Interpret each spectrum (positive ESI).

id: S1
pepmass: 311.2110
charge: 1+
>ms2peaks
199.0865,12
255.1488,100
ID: C18H32O2P+; most likely C18H31O2P as [M+H]+. No structure assigned. Estimated probability 0.79. Retention time: 17.3 min.
Possible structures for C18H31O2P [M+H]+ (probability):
  CC(C)(C)c1cc(C(C)(C)C)c(OPO)c(C(C)(C)C)c1 (in silico), p=15%
  something else, p=85%
Peak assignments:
  m/z 255.1488 C14H24O2P+ (C4H8 lost)
  m/z 199.0865 C10H16O2P+

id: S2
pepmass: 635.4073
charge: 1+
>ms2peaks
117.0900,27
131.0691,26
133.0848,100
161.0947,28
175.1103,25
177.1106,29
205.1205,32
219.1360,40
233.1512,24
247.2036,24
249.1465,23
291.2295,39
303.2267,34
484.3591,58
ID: Fragments with one fitting formula: 133.0848 C6H13O3+, 131.0691 C6H11O3+, 117.0900 C6H13O2+. No formula scored well. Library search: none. Retention time: 17.1 min.

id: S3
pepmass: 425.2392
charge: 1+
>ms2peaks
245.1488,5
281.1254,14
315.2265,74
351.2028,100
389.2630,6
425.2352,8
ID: Tentative formulas, best first: C25H33N2O4+ (score 0.51, explains 85%); C21H39NaO5P+ (score 0.11, explains 92%). If right, neutral C25H32N2O4, [M+H]+. Assuming C25H33N2O4+: fragment formulas: 351.2028 C22H27N2O2+, 281.1254 C17H17N2O2+. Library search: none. Retention time: 18.0 min.

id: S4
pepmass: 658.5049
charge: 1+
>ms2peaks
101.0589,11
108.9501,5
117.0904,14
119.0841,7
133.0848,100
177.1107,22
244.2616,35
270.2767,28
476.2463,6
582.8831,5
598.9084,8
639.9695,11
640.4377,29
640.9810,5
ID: Tentative composition C33H72NO11+. Estimated probability 0.73. Retention time: 18.0 min.
Peak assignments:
  m/z 270.2767 C17H36NO+
  m/z 244.2616 C15H34NO+
  m/z 177.1107 C8H17O4+
  m/z 133.0848 C6H13O3+
  m/z 119.0841 C9H11+
  m/z 117.0904 C6H13O2+
  m/z 101.0589 C5H9O2+

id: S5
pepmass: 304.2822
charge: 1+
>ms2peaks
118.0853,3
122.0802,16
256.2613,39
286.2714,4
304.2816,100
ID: Tentatively N,N-bis(2-hydroxyethyl)tridecan-1-amine oxide, CCCCCCCCCCCCC[N+]([O-])(CCO)CCO or a related isomer (C17H37NO3, [M+H]+). Estimated probability 0.52. Retention time: 17.1 min.
Possible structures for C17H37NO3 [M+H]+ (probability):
  N,N-bis(2-hydroxyethyl)tridecan-1-amine oxide, CCCCCCCCCCCCC[N+]([O-])(CCO)CCO, p=40%
  something else, p=60%
Peak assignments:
  m/z 304.2816 C17H38NO3+ precursor
  m/z 286.2714 C17H36NO2+ (H2O lost)
  m/z 256.2613 C16H34NO+ (CH4O2 lost)
  m/z 122.0802 C4H12NO3+
  m/z 118.0853 C5H12NO2+

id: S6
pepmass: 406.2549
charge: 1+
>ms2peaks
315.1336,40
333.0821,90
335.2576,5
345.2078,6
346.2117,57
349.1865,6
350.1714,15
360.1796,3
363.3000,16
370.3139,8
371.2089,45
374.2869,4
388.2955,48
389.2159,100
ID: Tentative composition C23H36NO5+. Retention time: 17.7 min.

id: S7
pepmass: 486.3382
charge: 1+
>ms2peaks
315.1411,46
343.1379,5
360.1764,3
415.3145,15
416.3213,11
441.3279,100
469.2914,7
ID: Tentative composition C26H48NO7+. A better scan would help confirm this. Much of the strong signal is not assigned to this ion. Retention time: 16.9 min.

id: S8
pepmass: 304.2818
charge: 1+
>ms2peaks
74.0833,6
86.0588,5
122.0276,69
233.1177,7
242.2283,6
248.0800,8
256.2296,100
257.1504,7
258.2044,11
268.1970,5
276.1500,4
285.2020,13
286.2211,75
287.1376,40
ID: Tentative composition C17H38NO3+. A better scan would help confirm this. Retention time: 18.2 min.

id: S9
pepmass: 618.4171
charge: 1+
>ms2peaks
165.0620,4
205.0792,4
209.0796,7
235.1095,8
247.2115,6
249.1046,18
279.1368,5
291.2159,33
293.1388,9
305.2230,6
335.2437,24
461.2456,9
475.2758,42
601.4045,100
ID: Tentative composition C32H60NO10+. A better scan would help confirm this. Much of the strong signal is not assigned to this ion. Retention time: 17.3 min.

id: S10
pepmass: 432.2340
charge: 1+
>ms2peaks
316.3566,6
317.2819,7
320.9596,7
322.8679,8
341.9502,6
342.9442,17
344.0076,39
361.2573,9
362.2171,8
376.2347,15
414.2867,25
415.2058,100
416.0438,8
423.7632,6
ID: Tentative composition C24H34NO6+. A better scan would help confirm this. Retention time: 18.2 min.

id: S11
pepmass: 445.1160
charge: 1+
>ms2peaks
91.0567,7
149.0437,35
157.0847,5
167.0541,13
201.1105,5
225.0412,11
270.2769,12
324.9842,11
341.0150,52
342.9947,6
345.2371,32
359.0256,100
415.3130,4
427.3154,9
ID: Likely siloxane background ion. Estimated probability 0.95. Retention time: 18.3 min.

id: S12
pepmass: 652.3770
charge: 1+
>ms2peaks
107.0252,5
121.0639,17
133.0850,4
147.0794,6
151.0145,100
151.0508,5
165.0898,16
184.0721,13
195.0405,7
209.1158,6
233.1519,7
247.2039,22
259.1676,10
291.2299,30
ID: Tentative formulas, best first: C31H59NO11P+ (score 0.66, explains 98%); C36H55NNaO8+ (score 0.09, explains 94%). Assuming C31H59NO11P+: fragments: 291.2299 C19H31O2+, 259.1676 C17H23O2+, 247.2039 C17H27O+, 233.1519 C15H21O2+, 209.1158 C12H17O3+, 195.0405 C6H12O5P+, 184.0721 C5H15NO4P+, 165.0898 C10H13O2+, 151.0508 C5H12O3P+, 151.0145 C4H8O4P+, 147.0794 C10H11O+, 133.0850 C6H13O3+, 121.0639 C8H9O+. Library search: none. Retention time: 16.9 min.

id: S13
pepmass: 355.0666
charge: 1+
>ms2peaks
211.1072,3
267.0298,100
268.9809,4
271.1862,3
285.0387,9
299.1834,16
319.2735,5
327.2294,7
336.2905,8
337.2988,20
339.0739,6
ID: Likely siloxane background ion. A better scan would help confirm this. Estimated probability 0.93. Retention time: 18.3 min.

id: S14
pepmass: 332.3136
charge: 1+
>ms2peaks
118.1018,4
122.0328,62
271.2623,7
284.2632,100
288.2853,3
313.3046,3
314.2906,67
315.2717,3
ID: Tentative composition C19H42NO3+. A better scan would help confirm this. Retention time: 18.3 min.

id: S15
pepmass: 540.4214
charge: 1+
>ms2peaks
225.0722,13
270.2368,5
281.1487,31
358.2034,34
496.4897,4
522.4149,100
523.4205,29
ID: Ion formula C31H58NO6+; adduct and structure open. A better scan would help confirm this. Retention time: 18.5 min.

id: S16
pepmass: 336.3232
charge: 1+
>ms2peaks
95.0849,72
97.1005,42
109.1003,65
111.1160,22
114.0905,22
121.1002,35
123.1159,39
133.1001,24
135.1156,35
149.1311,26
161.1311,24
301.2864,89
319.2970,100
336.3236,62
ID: Tentatively the lipid FA 22:2 amide (C22H41NO, [M+H]+). Estimated probability 0.79. Retention time: 17.6 min.
Peak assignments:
  m/z 336.3236 C22H42NO+ precursor
  m/z 319.2970 C22H39O+ (NH3 lost)
  m/z 301.2864 C22H37+ (H2O + NH3 lost)
  m/z 161.1311 C12H17+
  m/z 149.1311 C11H17+
  m/z 135.1156 C10H15+
  m/z 133.1001 C10H13+
  m/z 123.1159 C9H15+
  m/z 121.1002 C9H13+
  m/z 114.0905 C6H12NO+
  m/z 111.1160 C8H15+
  m/z 109.1003 C8H13+
  m/z 97.1005 C7H13+
  m/z 95.0849 C7H11+

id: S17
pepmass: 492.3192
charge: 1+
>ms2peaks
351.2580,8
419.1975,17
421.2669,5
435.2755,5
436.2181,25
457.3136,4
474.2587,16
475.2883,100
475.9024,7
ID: Tentative composition C28H47NO4P+. A better scan would help confirm this. Retention time: 17.7 min.

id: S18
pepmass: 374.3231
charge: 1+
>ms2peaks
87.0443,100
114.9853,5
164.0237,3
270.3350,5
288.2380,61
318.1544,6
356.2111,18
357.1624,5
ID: Ion formula C21H44NO4+; adduct and structure open. A better scan would help confirm this. Estimated probability 0.97. Retention time: 17.8 min.
Peak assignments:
  m/z 87.0443 C4H7O2+

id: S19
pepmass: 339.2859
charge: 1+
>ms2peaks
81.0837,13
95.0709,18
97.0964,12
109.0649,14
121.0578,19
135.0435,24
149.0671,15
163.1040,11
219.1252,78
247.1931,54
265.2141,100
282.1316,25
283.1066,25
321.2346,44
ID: Tentative composition C21H39O3+. Much of the strong signal is not assigned to this ion. Retention time: 18.2 min.

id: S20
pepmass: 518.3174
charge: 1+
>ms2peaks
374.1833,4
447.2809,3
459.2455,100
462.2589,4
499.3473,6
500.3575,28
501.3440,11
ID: Tentatively the lipid LPC 16:0 (C24H50NO7P, [M+Na]+). Estimated probability 0.58. Retention time: 17.9 min.
Peak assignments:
  m/z 459.2455 C21H41NaO7P+ (C3H9N lost)

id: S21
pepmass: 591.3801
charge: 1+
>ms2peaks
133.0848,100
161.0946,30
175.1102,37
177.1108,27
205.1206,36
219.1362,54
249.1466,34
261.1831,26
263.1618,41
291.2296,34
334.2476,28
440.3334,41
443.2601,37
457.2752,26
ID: Fragments with one fitting formula: 133.0848 C6H13O3+. Tentative formulas, best first: C29H55N2O10+ (score 0.49, explains 100%). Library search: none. Retention time: 17.6 min.

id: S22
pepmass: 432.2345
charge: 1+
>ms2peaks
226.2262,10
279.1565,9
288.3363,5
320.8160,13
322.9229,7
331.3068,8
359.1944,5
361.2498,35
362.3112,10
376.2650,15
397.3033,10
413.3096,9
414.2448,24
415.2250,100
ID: Tentative composition C24H34NO6+. A better scan would help confirm this. Much of the strong signal is not assigned to this ion. Retention time: 17.1 min.

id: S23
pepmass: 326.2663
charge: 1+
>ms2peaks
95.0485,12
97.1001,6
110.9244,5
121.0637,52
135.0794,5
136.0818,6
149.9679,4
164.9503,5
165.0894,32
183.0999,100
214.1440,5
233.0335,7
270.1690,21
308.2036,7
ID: Tentative composition C19H36NO3+. Estimated probability 0.57. Retention time: 17.1 min.
Possible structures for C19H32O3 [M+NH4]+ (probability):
  2-[2-(4-nonylphenoxy)ethoxy]ethanol, CCCCCCCCCc1ccc(OCCOCCO)cc1, p=28%
  something else, p=72%
Peak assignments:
  m/z 183.0999 C10H15O3+
  m/z 165.0894 C10H13O2+
  m/z 135.0794 C9H11O+
  m/z 121.0637 C8H9O+
  m/z 97.1001 C7H13+
  m/z 95.0485 C6H7O+

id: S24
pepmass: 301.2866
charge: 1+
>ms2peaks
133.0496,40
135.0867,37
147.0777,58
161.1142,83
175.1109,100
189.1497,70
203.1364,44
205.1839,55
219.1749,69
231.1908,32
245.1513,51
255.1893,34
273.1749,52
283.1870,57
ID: Ion formula C22H37+; adduct and structure open. A better scan would help confirm this. Much of the strong signal is not assigned to this ion. Retention time: 18.5 min.

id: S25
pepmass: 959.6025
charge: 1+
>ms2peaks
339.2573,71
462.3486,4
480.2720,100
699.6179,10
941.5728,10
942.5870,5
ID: Likely the lipid LPE 18:1 (C23H46NO7P, [2M+H]+). Another ion of the same compound would help confirm this. Estimated probability 0.78. Retention time: 18.4 min.
Peak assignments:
  m/z 699.6179 C41H83N2O6+
  m/z 480.2720 C29H38NO5+

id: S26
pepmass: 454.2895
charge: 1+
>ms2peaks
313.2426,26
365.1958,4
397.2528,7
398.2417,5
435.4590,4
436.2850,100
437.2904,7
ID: Ion formula C21H45NO7P+; adduct and structure open. A better scan would help confirm this. Retention time: 18.4 min.

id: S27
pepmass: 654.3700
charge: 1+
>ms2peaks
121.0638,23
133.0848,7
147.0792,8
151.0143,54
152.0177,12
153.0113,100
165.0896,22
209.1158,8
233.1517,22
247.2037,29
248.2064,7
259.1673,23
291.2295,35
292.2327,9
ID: Fragments with one fitting formula: 133.0848 C6H13O3+, 121.0638 C8H9O+. No formula scored well. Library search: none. Retention time: 17.1 min.

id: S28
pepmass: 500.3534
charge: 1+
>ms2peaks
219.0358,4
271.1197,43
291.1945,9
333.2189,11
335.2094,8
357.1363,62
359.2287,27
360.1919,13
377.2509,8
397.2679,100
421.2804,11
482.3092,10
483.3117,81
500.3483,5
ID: Ion formula C27H50NO7+; adduct and structure open. A better scan would help confirm this. Much of the strong signal is not assigned to this ion. Retention time: 17.2 min.

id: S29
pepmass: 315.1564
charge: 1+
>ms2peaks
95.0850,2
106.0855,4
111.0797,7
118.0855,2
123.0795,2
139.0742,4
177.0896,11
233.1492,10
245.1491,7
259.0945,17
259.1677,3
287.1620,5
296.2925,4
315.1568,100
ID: Tentative composition C19H23O4+. A better scan would help confirm this. Estimated probability 0.82. Retention time: 17.7 min.
Peak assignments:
  m/z 315.1568 C19H23O4+ precursor
  m/z 287.1620 C18H23O3+ (CO lost)
  m/z 259.1677 C17H23O2+ (C2O2 lost)
  m/z 259.0945 C15H15O4+ (C4H8 lost)
  m/z 177.0896 C11H13O2+
  m/z 139.0742 C8H11O2+
  m/z 123.0795 C8H11O+
  m/z 111.0797 C7H11O+
  m/z 95.0850 C7H11+

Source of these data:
Sample origin: Homo sapiens
Acquired on: LTQ Orbitrap Velos
Preparation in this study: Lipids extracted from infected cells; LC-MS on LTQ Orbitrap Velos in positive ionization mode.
This injection: dose: MOI 5; material: cells; strain: 2B4; treatment: icSARS-CoV infection; time: 24 h post-infection; method: lipidomics, positive ionization, LTQ Orbitrap Velos
Dataset: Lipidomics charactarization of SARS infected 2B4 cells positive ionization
Tags: proteomics
